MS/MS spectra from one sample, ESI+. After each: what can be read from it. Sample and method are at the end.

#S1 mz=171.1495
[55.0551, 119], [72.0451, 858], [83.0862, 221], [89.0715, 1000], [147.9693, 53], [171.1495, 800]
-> Likely formula C9H18N2O ([M+H]+, ion C9H19N2O+). (p = 0.90). Retention time: 1017 s.
Peaks:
171.1495 = C9H19N2O+ precursor
89.0715 = C3H9N2O+ (C6H10 lost)
83.0862 = C6H11+ (C3H8N2O lost)
72.0451 = C3H6NO+ (C6H13N lost)
55.0551 = C4H7+
Chance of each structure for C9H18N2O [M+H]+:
3-Cyclohexyl-1,1-dimethylurea, CN(C)C(=O)NC1CCCCC1 0.28
something else 0.72

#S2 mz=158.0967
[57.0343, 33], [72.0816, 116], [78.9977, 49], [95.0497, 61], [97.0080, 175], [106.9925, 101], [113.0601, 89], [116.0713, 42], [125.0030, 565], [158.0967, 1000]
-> Unassigned. Retention time: 1008 s.

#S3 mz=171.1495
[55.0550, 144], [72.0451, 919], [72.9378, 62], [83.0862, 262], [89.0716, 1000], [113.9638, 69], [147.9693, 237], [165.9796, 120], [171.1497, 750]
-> Likely formula C9H18N2O ([M+H]+, ion C9H19N2O+). (p = 0.88). Retention time: 996 s.
Peaks:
171.1497 = C9H19N2O+ precursor
89.0716 = C3H9N2O+ (C6H10 lost)
83.0862 = C6H11+ (C3H8N2O lost)
72.0451 = C3H6NO+ (C6H13N lost)
55.0550 = C4H7+
Chance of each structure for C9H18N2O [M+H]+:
3-Cyclohexyl-1,1-dimethylurea, CN(C)C(=O)NC1CCCCC1 0.27
something else 0.73

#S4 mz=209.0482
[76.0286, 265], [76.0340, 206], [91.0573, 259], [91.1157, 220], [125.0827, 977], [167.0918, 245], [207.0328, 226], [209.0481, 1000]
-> Likely siloxane background ion. This scan alone may not settle the call. (p = 0.93). Retention time: 1044 s.

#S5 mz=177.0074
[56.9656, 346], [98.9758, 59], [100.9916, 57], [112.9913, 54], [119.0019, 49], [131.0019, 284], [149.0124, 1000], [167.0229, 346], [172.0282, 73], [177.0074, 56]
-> Reads as calcium adduct ion (CaC4H9O5+). (p = 0.97). Retention time: 945 s.

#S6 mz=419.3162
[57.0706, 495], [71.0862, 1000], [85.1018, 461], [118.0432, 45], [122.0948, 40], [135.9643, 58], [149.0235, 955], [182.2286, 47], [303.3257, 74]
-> By mass alone: 149.0235 C8H5O3+, 85.1018 C6H13+, 71.0862 C5H11+. Possible markers: 149.0235 (phthalate). Retention time: 990 s.

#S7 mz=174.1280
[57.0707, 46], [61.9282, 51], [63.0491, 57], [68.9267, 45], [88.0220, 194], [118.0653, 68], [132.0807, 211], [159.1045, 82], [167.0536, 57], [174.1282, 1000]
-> Likely 2,2,4-Trimethyl-1,2-dihydroquinoline, CC1=CC(C)(C)Nc2ccccc21 (C12H15N, [M+H]+). (p = 0.80). Retention time: 1063 s.
Peaks:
174.1282 = C12H16N+ precursor
159.1045 = C11H13N+•
132.0807 = C9H10N+ (C3H6 lost)
118.0653 = C8H8N+ (C4H8 lost)
57.0707 = C4H9+
Chance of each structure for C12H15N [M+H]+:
2,2,4-Trimethyl-1,2-dihydroquinoline, CC1=CC(C)(C)Nc2ccccc21 0.80
something else 0.20

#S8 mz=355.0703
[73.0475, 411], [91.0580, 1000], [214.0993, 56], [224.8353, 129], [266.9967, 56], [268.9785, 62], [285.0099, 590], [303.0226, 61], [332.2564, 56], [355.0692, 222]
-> Likely siloxane background ion. (p = 0.95). Retention time: 1064 s.

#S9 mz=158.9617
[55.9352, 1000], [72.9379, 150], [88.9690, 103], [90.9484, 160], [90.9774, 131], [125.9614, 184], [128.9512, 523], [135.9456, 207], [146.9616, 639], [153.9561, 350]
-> Likely inorganic or metal-containing ion. (p = 0.80). Retention time: 935 s.

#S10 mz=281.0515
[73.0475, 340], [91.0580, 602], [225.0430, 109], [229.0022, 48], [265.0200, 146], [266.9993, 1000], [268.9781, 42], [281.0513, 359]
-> Likely siloxane background ion. (p = 0.95). Retention time: 974 s.

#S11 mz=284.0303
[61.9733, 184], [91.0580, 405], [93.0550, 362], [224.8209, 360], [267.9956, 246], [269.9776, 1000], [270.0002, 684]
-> Likely inorganic or metal-containing ion. This scan alone may not settle the call. (p = 0.78). Retention time: 991 s.

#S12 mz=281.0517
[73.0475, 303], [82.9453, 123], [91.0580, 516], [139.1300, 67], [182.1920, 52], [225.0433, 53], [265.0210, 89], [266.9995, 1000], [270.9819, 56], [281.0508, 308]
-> Likely siloxane background ion. (p = 0.95). Retention time: 937 s.

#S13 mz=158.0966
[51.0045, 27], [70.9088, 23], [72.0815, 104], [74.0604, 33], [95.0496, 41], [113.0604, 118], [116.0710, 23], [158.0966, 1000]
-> Tentative composition C11H12N+. May be an in-source fragment. Retention time: 1060 s.

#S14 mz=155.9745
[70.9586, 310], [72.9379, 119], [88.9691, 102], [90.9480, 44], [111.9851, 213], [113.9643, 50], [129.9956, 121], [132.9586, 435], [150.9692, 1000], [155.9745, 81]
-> Likely inorganic or metal-containing ion. (p = 0.80). Retention time: 995 s.

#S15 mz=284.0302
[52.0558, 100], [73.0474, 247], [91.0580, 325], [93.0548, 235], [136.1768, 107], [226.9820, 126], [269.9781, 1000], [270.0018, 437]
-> Likely inorganic or metal-containing ion. This scan alone may not settle the call. (p = 0.78). Retention time: 1052 s.

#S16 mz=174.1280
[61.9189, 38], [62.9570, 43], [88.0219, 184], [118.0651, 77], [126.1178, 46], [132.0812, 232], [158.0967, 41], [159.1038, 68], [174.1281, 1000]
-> Ion formula C12H16N+; adduct and structure open. This scan alone may not settle the call. Retention time: 1038 s.

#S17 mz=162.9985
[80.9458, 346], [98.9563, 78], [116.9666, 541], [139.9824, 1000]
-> Likely inorganic or metal-containing ion. (p = 0.80). Retention time: 953 s.

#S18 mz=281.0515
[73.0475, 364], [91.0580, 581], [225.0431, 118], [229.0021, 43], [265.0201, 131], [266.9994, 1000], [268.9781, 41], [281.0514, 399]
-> Likely siloxane background ion. (p = 0.95). Retention time: 1064 s.

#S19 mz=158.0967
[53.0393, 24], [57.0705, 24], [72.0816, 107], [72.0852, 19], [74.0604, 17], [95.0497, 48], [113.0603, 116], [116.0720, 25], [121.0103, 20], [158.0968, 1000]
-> Tentative composition C11H12N+. May be an in-source fragment. Retention time: 1037 s.

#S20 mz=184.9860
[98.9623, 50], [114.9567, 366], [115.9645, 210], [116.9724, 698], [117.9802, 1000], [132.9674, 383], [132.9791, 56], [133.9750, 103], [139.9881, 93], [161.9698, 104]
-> Likely inorganic or metal-containing ion. (p = 0.80). Retention time: 920 s.

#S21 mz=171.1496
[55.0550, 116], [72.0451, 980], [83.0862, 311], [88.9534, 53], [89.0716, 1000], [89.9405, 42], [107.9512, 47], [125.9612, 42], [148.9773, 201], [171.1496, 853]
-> Likely formula C9H18N2O ([M+H]+, ion C9H19N2O+). (p = 0.90). Retention time: 953 s.
Peaks:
171.1496 = C9H19N2O+ precursor
89.0716 = C3H9N2O+ (C6H10 lost)
83.0862 = C6H11+ (C3H8N2O lost)
72.0451 = C3H6NO+ (C6H13N lost)
55.0550 = C4H7+
Chance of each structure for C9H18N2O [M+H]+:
3-Cyclohexyl-1,1-dimethylurea, CN(C)C(=O)NC1CCCCC1 0.28
something else 0.72

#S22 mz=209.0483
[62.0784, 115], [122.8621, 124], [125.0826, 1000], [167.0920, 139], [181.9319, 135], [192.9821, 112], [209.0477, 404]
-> Not annotated. Retention time: 1071 s.

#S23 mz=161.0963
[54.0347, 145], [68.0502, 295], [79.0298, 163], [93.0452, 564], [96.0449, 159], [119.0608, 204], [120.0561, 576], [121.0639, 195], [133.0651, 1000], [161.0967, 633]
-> Tentative composition C11H13O+. Retention time: 1032 s.

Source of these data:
Acquired on: Q Exactive HF
Run type: medium control
Extract: 20% methanol
Medium: LB
Treatment: CutA protein flow injection
Project: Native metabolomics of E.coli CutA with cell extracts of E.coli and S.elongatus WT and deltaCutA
Keywords: CutA, native metabolomics
Repository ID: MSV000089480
